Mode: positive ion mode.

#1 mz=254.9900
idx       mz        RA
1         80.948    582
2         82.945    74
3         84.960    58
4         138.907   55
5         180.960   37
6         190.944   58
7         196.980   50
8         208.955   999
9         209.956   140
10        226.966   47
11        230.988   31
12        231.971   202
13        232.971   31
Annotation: Reads as inorganic or metal-containing ion. Confidence 0.80. RT = 26 s

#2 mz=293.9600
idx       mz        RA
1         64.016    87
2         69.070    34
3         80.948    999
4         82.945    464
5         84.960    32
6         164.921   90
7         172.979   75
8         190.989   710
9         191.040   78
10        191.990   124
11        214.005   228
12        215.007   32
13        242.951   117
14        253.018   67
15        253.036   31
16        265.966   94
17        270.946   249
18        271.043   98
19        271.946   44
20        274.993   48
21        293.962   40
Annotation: Reads as inorganic or metal-containing ion. Confidence 0.80. RT = 23 s

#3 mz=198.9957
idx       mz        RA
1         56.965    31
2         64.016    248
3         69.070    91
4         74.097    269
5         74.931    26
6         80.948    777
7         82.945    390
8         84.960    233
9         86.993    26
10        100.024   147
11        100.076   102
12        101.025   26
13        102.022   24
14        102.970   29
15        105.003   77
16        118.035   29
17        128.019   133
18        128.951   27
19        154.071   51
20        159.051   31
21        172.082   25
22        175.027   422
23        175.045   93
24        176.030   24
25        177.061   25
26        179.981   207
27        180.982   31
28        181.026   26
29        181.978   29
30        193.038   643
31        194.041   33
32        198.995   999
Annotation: No confident match or formula. RT = 25 s

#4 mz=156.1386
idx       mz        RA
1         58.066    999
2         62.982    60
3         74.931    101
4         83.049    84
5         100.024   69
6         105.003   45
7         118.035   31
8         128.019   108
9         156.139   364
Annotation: Peaks explained: 83.049 C5H7O+, 58.066 C3H8N+. Tentatively Triacetonamine, CC1(C)CC(=O)CC(C)(C)N1 (C9H17NO, [M+H]+). Confidence 0.65. RT = 23 s.
Possible structures for C9H17NO [M+H]+ (probability): Triacetonamine, CC1(C)CC(=O)CC(C)(C)N1 (65%); 2,2,6,6-tetramethylpiperidin-3-one, CC1(C)CCC(=O)C(C)(C)N1 (3%); something else (32%)

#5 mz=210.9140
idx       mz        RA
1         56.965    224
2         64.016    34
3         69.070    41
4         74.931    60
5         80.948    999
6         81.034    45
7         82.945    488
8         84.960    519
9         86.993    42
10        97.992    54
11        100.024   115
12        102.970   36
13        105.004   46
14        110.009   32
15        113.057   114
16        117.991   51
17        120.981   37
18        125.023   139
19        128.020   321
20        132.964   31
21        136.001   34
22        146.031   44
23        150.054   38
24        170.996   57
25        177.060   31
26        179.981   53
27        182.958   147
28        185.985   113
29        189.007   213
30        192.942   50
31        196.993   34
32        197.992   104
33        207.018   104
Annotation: Reads as inorganic or metal-containing ion. Confidence 0.80. RT = 22 s

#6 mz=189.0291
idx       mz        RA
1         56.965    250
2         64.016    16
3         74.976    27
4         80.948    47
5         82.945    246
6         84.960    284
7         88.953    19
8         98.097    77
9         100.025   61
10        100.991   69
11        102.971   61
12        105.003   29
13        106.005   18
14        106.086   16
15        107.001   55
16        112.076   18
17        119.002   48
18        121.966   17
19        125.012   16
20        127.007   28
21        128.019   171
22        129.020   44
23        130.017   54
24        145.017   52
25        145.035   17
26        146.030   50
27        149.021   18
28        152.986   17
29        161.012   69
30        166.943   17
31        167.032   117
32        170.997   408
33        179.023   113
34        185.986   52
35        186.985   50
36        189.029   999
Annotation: Ion formula probably C5H11NaO4P+. Another ion of the same compound would help confirm this. RT = 23 s

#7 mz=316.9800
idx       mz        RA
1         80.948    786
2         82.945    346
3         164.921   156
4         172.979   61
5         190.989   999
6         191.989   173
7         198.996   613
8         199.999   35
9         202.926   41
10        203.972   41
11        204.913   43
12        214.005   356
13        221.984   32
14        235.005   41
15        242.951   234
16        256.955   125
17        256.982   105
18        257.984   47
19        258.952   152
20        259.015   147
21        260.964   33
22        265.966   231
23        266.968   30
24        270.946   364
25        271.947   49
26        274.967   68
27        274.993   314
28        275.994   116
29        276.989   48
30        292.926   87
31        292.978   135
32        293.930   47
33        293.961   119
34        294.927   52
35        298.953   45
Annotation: Reads as inorganic or metal-containing ion. Confidence 0.80. RT = 26 s

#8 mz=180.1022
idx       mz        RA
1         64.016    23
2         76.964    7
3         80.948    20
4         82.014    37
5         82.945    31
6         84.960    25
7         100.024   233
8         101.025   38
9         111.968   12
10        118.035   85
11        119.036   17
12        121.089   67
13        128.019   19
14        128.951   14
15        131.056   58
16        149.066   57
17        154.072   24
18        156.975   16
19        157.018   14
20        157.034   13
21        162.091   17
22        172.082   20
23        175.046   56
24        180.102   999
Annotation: Ion formula probably C10H14NO2+. RT = 23 s

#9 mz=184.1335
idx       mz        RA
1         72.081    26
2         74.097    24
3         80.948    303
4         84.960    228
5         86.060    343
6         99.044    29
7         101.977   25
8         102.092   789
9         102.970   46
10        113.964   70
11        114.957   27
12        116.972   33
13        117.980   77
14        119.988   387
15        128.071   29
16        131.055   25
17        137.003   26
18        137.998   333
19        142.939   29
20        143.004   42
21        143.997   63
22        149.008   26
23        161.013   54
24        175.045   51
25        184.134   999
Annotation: Ion formula probably C10H18NO2+. This scan alone may not settle the call. RT = 25 s

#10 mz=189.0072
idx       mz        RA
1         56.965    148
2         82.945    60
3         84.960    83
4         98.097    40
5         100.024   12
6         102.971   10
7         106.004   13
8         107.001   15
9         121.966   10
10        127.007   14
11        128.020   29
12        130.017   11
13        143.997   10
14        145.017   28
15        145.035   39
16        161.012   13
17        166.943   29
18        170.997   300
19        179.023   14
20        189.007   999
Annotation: Probably not a sample metabolite as such: calcium adduct ion, CaC5H9O5+. Confidence 0.81. RT = 25 s

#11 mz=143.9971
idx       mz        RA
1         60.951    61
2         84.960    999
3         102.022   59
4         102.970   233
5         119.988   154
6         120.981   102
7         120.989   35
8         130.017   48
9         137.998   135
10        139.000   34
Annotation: Reads as inorganic or metal-containing ion. Confidence 0.80. RT = 22 s

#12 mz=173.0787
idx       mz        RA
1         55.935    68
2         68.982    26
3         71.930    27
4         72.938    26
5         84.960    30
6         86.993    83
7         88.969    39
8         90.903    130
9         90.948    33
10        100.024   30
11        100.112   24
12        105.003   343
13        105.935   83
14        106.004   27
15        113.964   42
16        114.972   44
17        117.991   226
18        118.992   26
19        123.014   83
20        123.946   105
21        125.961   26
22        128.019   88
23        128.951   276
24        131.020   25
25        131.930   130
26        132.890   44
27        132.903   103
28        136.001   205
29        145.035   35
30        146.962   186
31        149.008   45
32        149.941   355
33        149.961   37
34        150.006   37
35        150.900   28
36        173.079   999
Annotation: Ion formula probably C6H14NaO4+. This scan alone may not settle the call. Some main peaks are unassigned, so the spectrum may be mixed. RT = 22 s

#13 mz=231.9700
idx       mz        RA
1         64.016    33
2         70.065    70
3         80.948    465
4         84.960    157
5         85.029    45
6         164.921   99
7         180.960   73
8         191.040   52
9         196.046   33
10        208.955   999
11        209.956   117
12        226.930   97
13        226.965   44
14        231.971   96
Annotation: Reads as inorganic or metal-containing ion. Confidence 0.80. RT = 25 s

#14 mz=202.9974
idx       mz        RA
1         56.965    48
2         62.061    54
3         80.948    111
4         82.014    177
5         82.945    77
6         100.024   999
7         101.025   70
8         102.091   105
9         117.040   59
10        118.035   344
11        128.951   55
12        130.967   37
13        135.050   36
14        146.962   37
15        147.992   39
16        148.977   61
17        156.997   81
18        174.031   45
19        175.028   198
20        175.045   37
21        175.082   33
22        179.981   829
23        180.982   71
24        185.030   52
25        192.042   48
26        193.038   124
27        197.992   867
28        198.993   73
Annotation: Probably not a sample metabolite as such: magnesium adduct ion, MgC4H7N2O4S+. Confidence 0.50. RT = 27 s

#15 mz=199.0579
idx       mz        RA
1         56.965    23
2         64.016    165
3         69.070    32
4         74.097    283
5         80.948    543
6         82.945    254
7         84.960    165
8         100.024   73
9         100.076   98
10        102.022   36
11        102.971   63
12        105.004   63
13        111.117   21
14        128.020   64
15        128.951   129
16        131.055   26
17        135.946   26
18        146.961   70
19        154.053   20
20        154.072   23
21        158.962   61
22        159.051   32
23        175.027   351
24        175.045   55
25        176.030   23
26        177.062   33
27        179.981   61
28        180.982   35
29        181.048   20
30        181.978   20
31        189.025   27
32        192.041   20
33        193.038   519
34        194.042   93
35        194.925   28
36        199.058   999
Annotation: Ion formula C7H12NaO5+; adduct and structure open. This scan alone may not settle the call. RT = 26 s

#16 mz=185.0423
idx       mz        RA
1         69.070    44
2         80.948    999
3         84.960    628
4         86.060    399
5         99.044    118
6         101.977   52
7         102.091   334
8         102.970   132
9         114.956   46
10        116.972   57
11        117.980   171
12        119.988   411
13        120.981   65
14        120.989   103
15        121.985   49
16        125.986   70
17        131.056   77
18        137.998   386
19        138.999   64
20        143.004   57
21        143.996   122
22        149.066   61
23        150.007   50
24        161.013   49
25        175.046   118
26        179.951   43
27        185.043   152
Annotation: Ion formula probably C6H10NaO5+. This scan alone may not settle the call. Some main peaks are unassigned, so the spectrum may be mixed. RT = 24 s

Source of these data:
Source given for the study: environmental samples
Mass spectrometer: Q Exactive
Preparation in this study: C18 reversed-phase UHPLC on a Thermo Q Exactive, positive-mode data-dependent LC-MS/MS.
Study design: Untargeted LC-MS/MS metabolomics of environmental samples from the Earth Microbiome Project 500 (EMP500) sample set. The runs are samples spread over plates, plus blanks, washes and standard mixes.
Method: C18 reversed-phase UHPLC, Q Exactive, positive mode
Study: EMP 500 Metabolomics
Keywords: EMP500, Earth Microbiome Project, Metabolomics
